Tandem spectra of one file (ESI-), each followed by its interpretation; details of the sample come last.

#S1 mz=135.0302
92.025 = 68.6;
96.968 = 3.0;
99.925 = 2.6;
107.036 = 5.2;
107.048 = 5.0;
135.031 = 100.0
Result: Ion formula probably C5H3N4O-. The call may need more than this one scan.
Possible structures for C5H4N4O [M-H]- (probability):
Hypoxanthine, Oc1ncnc2nc[nH]c12, p=12%
2-Hydroxypurine, O=c1ncc2[nH]cnc2[nH]1, p=5%
none of these, p=83%

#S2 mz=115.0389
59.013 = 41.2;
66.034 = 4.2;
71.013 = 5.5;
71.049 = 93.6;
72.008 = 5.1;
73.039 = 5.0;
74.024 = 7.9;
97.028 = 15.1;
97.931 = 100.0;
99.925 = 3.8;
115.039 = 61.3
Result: Likely formula C5H8O3 ([M-H]-, ion C5H7O3-).
Possible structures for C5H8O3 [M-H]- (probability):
5-oxopentanoate, O=CCCCC(=O)O, p=46%
6-hydroxyoxan-2-one, O=C1CCCC(O)O1, p=3%
none of these, p=51%

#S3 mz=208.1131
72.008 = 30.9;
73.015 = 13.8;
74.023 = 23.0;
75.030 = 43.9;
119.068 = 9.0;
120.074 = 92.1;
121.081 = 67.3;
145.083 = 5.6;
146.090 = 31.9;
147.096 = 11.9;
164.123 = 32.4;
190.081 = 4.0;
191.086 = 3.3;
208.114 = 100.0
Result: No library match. No confident formula. Losses from the precursor: CO2 to 164.123. Small ions: 74.023 C2H4NO2-. Commonly read as 74.023 (glycinate), though other structures fit.

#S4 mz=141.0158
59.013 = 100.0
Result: Ion formula probably C4H6NaO4-. This ion alone may not settle the call.

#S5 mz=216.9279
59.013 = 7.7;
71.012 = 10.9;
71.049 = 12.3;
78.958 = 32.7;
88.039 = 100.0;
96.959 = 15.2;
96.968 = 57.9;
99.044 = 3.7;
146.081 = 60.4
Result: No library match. No confident formula.

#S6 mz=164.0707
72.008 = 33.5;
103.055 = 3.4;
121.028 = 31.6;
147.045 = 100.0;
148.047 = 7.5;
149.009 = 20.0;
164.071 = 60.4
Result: Main product ions: 147.045 C9H7O2-, 121.028 C7H5O2-, 72.008 C2H2NO2-. [M-H]- of C9H11NO2; a weak lead is Phenylalanine, NC(Cc1ccccc1)C(=O)O or something close to it.
Possible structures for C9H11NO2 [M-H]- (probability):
Phenylalanine, NC(Cc1ccccc1)C(=O)O, p=18%
none of these, p=82%

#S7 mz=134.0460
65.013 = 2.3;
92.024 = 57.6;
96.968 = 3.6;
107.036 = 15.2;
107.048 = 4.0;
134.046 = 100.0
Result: Ion formula probably C4H8NO4-. This ion alone may not settle the call.

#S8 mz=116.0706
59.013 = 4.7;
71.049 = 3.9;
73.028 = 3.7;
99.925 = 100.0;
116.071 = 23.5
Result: Ion formula C5H10NO2-; adduct and structure open. Some main peaks are unassigned, so the spectrum may be mixed.

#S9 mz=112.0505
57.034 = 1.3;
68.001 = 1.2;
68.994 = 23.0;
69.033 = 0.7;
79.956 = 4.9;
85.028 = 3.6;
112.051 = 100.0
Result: Ion formula probably C4H6N3O-.

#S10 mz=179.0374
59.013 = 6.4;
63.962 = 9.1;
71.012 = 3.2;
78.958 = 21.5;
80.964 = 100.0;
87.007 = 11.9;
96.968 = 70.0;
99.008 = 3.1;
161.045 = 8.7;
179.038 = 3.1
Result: Fragment formulas: 87.007 C3H3O3-, 80.964 HO3S-, 59.013 C2H3O2-. Ion formula probably C6H11O4S-.
Possible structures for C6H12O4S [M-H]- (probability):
3-oxohexane-1-sulfonic acid, CCCC(=O)CCS(=O)(=O)O, p=16%
4-methyl-3-oxopentane-1-sulfonic acid, CC(C)C(=O)CCS(=O)(=O)O, p=5%
none of these, p=79%

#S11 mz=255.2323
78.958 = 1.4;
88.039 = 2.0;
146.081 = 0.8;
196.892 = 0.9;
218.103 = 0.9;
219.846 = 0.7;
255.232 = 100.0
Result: Ion formula probably C16H31O2-.

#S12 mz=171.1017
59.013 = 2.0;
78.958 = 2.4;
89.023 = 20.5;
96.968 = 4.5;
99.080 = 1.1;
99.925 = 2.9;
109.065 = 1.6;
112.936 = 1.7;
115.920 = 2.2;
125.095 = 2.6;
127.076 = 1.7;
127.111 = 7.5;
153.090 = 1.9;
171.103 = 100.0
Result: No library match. Tentative formulas, best first: C9H15O3- 0.89. Losses from the precursor: CO2 to 127.111, CH2O2 to 125.095. Small ions: 127.076 C7H11O2-, 89.023 C3H5O3-, 59.013 C2H3O2-. Commonly read as 89.023 (lactate), though other structures fit.

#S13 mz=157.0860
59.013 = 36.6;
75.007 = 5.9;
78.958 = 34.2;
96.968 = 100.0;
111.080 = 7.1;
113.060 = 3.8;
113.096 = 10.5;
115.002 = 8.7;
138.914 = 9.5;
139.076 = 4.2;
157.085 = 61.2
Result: Ion formula C8H13O3-; adduct and structure open.

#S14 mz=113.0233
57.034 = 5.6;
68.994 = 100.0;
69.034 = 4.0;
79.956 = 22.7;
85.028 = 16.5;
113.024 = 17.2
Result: Main product ions: 85.028 C4H5O2-, 57.034 C3H5O-. Likely formula C5H6O3 ([M-H]-, ion C5H5O3-).

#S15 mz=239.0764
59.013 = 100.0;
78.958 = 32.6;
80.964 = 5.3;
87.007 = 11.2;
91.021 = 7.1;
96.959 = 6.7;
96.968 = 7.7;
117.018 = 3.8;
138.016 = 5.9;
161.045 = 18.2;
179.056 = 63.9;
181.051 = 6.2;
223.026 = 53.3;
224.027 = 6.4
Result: Ion formula probably C8H15O8-. This ion alone may not settle the call.

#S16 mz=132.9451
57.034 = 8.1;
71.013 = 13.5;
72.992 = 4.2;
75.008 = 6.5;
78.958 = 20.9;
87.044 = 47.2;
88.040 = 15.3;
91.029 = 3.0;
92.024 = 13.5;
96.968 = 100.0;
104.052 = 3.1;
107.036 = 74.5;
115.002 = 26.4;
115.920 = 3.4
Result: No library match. No confident formula. Losses from the precursor: HCl to 96.968.

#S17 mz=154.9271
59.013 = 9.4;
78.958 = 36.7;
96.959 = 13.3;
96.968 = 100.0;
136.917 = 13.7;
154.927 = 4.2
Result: Likely inorganic or metal-containing ion.

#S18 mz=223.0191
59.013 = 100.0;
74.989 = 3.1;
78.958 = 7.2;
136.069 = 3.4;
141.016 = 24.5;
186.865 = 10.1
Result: Likely salt cluster ion: C6H9O6Na2-.

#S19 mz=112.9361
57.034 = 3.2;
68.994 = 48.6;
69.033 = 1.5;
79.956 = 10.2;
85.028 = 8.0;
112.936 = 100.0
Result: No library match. No confident formula.

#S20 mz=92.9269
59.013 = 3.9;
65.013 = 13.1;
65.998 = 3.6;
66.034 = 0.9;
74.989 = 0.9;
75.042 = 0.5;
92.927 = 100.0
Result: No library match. No confident formula.

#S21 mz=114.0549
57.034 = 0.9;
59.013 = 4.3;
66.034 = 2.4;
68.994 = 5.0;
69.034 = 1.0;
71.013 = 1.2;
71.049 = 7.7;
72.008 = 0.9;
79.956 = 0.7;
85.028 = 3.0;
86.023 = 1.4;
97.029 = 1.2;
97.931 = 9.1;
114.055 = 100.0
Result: Fragments: 85.028 C4H5O2-, 71.049 C4H7O-, 59.013 C2H3O2-. Likely formula C5H9NO2 ([M-H]-, ion C5H8NO2-).
Possible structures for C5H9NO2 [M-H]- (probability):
Proline, O=C(O)C1CCCN1, p=19%
Allylglycine, C=CCC(N)C(=O)O, p=5%
none of these, p=76%

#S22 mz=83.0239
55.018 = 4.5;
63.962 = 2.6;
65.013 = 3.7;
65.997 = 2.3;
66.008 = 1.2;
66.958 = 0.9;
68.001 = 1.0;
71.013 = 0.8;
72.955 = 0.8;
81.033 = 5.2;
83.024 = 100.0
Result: Likely formula C3H4N2O ([M-H]-, ion C3H3N2O-).

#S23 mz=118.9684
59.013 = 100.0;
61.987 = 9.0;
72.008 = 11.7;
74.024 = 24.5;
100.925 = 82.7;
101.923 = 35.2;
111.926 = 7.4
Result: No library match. No confident formula.

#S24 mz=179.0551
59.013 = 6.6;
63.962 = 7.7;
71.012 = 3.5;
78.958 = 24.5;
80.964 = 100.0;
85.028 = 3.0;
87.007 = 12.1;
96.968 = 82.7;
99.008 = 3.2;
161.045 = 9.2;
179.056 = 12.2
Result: Main product ions: 87.007 C3H3O3-, 59.013 C2H3O2-. Ion formula C6H11O6-; adduct and structure open. Some main peaks are unassigned, so the spectrum may be mixed.

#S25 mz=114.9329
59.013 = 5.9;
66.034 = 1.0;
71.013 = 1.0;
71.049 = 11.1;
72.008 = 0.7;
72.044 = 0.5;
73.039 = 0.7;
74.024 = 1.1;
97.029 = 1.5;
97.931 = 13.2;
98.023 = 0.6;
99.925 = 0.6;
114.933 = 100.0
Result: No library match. No confident formula.

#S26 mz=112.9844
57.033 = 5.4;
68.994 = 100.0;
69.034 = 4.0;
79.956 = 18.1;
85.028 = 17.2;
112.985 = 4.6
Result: Ion formula probably C2F3O2-. The call may need more than this one scan.
Possible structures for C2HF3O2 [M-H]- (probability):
Trifluoroacetic acid, O=C(O)C(F)(F)F, p=51%
none of these, p=49%

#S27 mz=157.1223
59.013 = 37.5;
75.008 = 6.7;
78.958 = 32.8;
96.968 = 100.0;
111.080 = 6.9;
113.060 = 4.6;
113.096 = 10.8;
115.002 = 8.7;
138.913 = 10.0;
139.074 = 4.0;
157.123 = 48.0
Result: Assigned ions: 113.096 C7H13O-, 111.080 C7H11O-, 59.013 C2H3O2-. Likely formula C9H18O2 ([M-H]-, ion C9H17O2-).

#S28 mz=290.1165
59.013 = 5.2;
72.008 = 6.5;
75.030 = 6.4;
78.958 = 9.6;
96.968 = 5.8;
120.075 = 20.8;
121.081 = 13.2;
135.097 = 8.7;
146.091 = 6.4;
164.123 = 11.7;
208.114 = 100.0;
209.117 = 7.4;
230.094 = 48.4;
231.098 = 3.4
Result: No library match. No confident formula. Losses from the precursor: C2H4O2 to 230.094. Small ions: 146.091 C5H12N3O2-, 72.008 C2H2NO2-, 59.013 C2H3O2-.

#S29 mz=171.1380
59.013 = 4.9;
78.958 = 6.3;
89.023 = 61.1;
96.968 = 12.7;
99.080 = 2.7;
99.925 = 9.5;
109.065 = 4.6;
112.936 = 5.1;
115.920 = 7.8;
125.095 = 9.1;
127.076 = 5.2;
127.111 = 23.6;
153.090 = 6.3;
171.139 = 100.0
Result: Likely formula C10H20O2 ([M-H]-, ion C10H19O2-).

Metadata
Source given for the study: Rattus norvegicus
Acquired on: Thermo Q Exactive HF-X Orbitrap
Sample: method: negative ion mode, reversed phase HSS T3; material: Rat H9C2 cell line; chromatography: Reversed phase; ACQUITY UPLC HSS T3 (100 x 2.1mm,1.8um)
Dataset: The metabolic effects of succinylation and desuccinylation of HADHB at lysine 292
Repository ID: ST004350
